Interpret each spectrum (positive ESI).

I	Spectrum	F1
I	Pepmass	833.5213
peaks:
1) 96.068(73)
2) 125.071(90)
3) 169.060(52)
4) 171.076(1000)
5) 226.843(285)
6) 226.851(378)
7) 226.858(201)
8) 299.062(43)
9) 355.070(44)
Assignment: Low-mass fragments fit 171.076 C7H11N2O3+, 169.060 C7H9N2O3+, 125.071 C6H9N2O+. CE 30.

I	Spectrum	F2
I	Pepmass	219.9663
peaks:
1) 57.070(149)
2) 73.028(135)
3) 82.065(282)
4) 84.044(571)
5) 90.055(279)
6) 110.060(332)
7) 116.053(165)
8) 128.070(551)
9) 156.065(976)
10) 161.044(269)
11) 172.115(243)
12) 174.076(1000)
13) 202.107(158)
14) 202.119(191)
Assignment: No confident match or formula. CE 30.

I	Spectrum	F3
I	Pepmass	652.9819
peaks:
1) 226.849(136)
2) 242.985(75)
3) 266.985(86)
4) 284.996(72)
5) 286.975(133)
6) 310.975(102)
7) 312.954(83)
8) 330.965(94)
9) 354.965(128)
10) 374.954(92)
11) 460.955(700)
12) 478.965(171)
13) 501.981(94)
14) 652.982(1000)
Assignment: Likely inorganic or metal-containing ion. Estimated probability 0.65. CE 30.

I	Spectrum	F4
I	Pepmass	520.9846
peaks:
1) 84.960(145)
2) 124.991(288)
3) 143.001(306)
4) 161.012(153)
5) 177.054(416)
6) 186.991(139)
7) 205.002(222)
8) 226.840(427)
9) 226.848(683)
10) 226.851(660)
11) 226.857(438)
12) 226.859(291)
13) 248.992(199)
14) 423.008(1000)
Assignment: Losses from the precursor: H3PO4 to 423.008. CE 30.

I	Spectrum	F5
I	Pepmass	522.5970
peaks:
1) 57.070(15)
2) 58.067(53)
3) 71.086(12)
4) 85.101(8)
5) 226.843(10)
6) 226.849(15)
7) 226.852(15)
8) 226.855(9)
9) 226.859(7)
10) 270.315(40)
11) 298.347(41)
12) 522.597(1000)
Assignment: Tentative composition C36H76N+. This spectrum alone may not be enough to confirm it. Estimated probability 0.72. CE 30.

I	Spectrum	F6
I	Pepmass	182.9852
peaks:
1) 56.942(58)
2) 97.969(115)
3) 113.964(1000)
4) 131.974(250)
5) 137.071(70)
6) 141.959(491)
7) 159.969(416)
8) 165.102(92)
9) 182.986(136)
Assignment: Likely inorganic or metal-containing ion. Estimated probability 0.80. CE 30.

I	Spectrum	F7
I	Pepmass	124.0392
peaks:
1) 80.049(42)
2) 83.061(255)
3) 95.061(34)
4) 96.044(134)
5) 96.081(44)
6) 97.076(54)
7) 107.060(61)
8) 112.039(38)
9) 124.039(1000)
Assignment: Ion formula C6H6NO2+; adduct and structure open. CE 30.

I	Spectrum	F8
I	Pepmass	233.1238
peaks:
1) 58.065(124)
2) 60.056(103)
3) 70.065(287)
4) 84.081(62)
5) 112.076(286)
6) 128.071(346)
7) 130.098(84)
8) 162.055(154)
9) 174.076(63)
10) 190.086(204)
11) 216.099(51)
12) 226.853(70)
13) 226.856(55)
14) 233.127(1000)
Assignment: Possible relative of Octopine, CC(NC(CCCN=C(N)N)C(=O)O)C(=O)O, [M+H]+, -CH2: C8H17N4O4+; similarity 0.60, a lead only. Tentative formulas, best first: C8H17N4O4+, score 0.72. If right, neutral C8H16N4O4, [M+H]+. Low-mass fragments fit 128.071 C6H10NO2+, 70.065 C4H8N+, 58.065 C3H8N+. CE 30.

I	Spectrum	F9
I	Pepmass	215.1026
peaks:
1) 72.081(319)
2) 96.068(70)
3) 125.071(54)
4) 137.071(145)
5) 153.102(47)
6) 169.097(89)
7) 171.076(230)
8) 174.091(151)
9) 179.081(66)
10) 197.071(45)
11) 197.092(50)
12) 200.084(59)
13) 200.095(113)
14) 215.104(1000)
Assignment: C9H15N2O4+; most likely C9H14N2O4 as [M+H]+. No structure assigned. Estimated probability 0.74. CE 30.

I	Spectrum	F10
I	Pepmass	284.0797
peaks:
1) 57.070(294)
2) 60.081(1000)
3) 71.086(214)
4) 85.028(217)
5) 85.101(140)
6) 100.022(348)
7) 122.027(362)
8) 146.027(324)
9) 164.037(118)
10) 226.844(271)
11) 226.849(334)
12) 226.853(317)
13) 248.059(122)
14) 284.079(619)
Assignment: Tentative composition C9H18NO7S+. Estimated probability 0.51. CE 30.

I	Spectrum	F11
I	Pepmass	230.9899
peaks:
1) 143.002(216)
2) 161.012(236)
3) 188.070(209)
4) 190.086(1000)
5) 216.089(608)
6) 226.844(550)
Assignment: Tentative composition C6H8KO7+. CE 30.

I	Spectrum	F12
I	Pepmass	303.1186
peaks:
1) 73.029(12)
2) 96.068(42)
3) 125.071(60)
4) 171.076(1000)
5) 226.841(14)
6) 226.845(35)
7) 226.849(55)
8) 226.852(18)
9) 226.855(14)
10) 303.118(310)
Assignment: C12H19N2O7+; most likely C12H18N2O7 as [M+H]+. No structure assigned. Estimated probability 0.82. CE 30.
Ranked candidates for C12H18N2O7 [M+H]+: 12% Cn1cncc1CC(OC1OCC(O)C(O)C1O)C(=O)O (in silico); 88% none of these

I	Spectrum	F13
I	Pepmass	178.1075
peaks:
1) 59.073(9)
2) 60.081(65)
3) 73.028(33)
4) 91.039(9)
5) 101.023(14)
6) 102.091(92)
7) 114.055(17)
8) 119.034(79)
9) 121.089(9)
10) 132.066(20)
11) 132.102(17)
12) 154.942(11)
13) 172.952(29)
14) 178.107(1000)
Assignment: [M+H]+ of C7H15NO4; a weak lead is Anthopleurine, C[N+](C)(C)CC(O)C(O)C(=O)[O-] or something close to it. Estimated probability 0.50. CE 30.
Ranked candidates for C7H15NO4 [M+H]+: 40% Anthopleurine, C[N+](C)(C)CC(O)C(O)C(=O)[O-]; 60% none of these

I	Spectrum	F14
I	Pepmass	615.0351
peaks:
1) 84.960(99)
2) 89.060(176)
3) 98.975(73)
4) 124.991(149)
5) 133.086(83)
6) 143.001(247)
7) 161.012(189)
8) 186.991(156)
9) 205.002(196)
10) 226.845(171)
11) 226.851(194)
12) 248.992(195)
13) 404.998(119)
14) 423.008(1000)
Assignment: Low-mass fragments fit 133.086 C6H13O3+, 89.060 C4H9O2+. CE 30.

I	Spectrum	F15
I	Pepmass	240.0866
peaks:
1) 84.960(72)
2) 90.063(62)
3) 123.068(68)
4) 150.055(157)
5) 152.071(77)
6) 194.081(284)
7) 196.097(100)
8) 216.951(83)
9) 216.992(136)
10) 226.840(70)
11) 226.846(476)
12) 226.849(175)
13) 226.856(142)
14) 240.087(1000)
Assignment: Tentative composition C11H14NO5+. CE 30.

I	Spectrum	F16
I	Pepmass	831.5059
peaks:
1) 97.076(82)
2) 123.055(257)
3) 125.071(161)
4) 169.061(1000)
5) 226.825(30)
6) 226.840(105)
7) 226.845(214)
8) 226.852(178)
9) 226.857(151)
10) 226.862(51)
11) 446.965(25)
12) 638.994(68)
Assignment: Low-mass fragments fit 169.061 C7H9N2O3+, 125.071 C6H9N2O+, 123.055 C6H7N2O+. CE 30.

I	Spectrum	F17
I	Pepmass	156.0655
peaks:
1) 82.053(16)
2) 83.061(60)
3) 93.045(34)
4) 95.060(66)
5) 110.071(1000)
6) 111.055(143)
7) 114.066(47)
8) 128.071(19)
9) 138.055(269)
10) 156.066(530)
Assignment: Tentative composition C7H10NO3+. This spectrum alone may not be enough to confirm it. CE 30.

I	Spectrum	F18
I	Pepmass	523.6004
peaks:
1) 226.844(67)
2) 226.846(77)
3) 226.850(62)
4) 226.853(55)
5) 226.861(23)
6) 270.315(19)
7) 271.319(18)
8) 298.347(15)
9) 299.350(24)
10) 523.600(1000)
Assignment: Ion formula C36H76N+; adduct and structure open. The selected precursor is its M+1 isotope peak. CE 30.

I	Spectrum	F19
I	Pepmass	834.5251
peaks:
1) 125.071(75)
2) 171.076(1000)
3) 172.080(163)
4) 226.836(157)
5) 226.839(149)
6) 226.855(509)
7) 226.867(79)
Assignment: Low-mass fragments fit 171.076 C7H11N2O3+, 125.071 C6H9N2O+. CE 30.

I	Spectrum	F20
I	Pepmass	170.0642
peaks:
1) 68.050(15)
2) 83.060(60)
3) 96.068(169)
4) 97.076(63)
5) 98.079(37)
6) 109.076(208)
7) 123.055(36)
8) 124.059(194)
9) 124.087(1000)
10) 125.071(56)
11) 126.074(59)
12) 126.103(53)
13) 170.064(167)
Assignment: Ion formula C7H9N2O3+; adduct and structure open. The selected precursor is its M+1 isotope peak. CE 30.

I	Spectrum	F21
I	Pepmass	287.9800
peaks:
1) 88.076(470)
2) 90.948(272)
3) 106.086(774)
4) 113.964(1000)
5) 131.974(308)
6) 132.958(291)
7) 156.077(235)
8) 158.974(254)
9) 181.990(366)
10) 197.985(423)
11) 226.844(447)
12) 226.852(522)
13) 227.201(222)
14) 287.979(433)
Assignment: Likely inorganic or metal-containing ion. Estimated probability 0.80. CE 30.

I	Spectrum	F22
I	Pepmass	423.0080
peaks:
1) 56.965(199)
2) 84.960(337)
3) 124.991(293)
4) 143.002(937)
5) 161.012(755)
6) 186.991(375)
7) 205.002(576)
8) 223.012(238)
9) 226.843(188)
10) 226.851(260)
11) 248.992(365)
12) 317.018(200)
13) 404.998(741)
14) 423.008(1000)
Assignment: Likely metal adduct ion. Estimated probability 0.62. CE 30.

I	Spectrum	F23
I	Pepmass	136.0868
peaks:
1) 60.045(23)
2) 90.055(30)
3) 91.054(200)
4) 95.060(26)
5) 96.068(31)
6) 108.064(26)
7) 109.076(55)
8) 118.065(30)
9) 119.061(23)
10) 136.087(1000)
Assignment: Ion formula C7H10N3+; adduct and structure open. CE 30.

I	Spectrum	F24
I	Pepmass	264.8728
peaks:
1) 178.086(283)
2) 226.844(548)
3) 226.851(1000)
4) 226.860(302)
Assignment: Likely inorganic or metal-containing ion. Estimated probability 0.80. CE 30.

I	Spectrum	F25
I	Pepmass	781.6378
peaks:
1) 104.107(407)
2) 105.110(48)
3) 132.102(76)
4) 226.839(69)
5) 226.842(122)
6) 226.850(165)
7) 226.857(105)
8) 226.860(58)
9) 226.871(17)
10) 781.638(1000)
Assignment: Ion formula C46H86NO8+; adduct and structure open. The selected precursor is its M+1 isotope peak. CE 30.

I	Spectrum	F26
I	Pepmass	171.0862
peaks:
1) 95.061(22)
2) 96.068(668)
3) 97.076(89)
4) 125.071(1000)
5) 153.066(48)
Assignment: Low-mass fragments fit 125.071 C6H9N2O+, 97.076 C5H9N2+. CE 30.

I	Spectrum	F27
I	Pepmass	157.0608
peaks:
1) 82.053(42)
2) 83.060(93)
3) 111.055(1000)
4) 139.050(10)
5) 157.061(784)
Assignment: Likely O=C(O)C(O)Cc1c[nH]cn1 (C6H8N2O3, [M+H]+). Class: Azoles. Estimated probability 0.80. CE 30.
Ranked candidates for C6H8N2O3 [M+H]+: 80% O=C(O)C(O)Cc1c[nH]cn1; 20% none of these

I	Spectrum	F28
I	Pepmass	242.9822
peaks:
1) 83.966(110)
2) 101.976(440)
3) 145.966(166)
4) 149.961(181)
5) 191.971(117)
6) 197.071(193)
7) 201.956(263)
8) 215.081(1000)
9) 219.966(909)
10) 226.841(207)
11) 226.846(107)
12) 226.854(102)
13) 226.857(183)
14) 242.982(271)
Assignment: Likely inorganic or metal-containing ion. Estimated probability 0.80. CE 30.

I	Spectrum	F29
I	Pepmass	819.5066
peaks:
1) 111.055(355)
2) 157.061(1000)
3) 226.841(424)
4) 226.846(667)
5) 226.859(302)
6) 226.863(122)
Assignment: Low-mass fragments fit 157.061 C6H9N2O3+, 111.055 C5H7N2O+. CE 30.
